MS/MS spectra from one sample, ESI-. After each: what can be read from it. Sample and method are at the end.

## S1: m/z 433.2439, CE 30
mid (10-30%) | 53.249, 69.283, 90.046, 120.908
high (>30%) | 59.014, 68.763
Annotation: Tentative composition C21H37O9-. This scan alone may not settle the call. The spectrum may be mixed. RT = 1677 s

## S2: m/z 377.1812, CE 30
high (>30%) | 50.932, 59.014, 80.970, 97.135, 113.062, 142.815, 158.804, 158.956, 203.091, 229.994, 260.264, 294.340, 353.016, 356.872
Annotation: Tentative composition C17H29O9-. Some main peaks are unassigned, so the spectrum may be mixed. The spectrum may be mixed. RT = 1678 s

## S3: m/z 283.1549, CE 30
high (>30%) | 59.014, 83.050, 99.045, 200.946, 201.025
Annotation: Tentative composition C15H23O5-. Estimated probability 0.72. The spectrum may be mixed. RT = 1678 s.
Fragment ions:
  59.014 C2H3O2-
  83.050 C5H7O-
  99.045 C5H7O2-

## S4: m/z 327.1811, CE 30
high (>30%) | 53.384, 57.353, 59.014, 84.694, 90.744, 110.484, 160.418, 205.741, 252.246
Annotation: Tentative composition C17H27O6-. This scan alone may not settle the call. Some main peaks are unassigned, so the spectrum may be mixed. The spectrum may be mixed. RT = 1677 s

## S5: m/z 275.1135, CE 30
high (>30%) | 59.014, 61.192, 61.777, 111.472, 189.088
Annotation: The ion is C12H19O7-. This scan alone may not settle the call. The spectrum may be mixed. RT = 1677 s

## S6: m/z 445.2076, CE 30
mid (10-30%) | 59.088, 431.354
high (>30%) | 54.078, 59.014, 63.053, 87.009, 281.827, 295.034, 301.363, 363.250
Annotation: Tentative composition C21H33O10-. This scan alone may not settle the call. Some main peaks are unassigned, so the spectrum may be mixed. The spectrum may be mixed. RT = 1678 s

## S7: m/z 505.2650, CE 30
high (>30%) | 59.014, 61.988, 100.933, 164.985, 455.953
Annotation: Tentative composition C24H41O11-. This ion alone may not settle the call. Some main peaks are unassigned, so the spectrum may be mixed. The spectrum may be mixed. RT = 1677 s

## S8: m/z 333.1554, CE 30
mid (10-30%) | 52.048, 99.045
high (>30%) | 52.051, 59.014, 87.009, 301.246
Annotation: Tentative composition C15H25O8-. Estimated probability 0.59. RT = 1677 s.
Fragment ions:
  59.014 C2H3O2-
  87.009 C3H3O3-
  99.045 C5H7O2-

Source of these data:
Source: Caenorhabditis elegans
Mass spectrometer: Thermo Orbitrap ID-X Tribrid
Study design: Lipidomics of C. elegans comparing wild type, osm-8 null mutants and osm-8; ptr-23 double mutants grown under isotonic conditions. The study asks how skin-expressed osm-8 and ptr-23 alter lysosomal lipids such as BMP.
Material: whole worms (day 1 adults)
Genotype: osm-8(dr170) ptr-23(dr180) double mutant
Medium: NGM plates with OP50, 51 mM NaCl
Method: negative mode lipidomics, C18
Time: day 1 adult
Title: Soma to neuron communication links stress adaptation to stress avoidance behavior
